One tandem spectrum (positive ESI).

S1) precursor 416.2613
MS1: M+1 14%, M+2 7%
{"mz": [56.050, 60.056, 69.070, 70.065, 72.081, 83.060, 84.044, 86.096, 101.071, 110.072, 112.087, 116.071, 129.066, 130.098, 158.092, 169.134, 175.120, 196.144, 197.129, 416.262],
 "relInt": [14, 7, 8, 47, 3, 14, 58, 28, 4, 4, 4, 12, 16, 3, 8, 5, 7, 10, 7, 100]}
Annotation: [M+H]+ of C17H33N7O5; a weak lead is glutaminylisoleucylarginine, CCC(C)C(NC(=O)C(N)CCC(N)=O)C(=O)NC(CCCN=C(N)N)C(=O)O or something close to it. (p = 0.51). Retention time: 926 s. CE 53.
Assigned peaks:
- 56.050 = C3H6N+
- 69.070 = C5H9+
- 70.065 = C4H8N+
- 72.081 = C4H10N+
- 83.060 = C4H7N2+
- 84.044 = C4H6NO+
- 86.096 = C5H12N+
- 101.071 = C4H9N2O+
- 110.072 = C5H8N3+
- 112.087 = C5H10N3+
- 116.071 = C5H10NO2+
- 129.066 = C5H9N2O2+
- 130.098 = C5H12N3O+
- 158.092 = C6H12N3O2+
- 169.134 = C9H17N2O+
- 175.120 = C6H15N4O2+
- 196.144 = C10H18N3O+
- 197.129 = C10H17N2O2+
- 416.262 = precursor
Structure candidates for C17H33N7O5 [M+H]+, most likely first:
- glutaminylisoleucylarginine, CCC(C)C(NC(=O)C(N)CCC(N)=O)C(=O)NC(CCCN=C(N)N)C(=O)O 0.19
- other 0.81

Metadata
Sample origin: Mus musculus
Instrument: Thermo Q Exactive Orbitrap
Preparation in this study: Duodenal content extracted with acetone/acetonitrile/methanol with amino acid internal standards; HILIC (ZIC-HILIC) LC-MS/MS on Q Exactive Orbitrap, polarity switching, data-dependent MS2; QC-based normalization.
Time: 4 h after injection
Treatment: vehicle (saline)
Material: duodenum intestinal content
Sample metadata: sample source: Intestinal content; treatment group: Vehicle
Data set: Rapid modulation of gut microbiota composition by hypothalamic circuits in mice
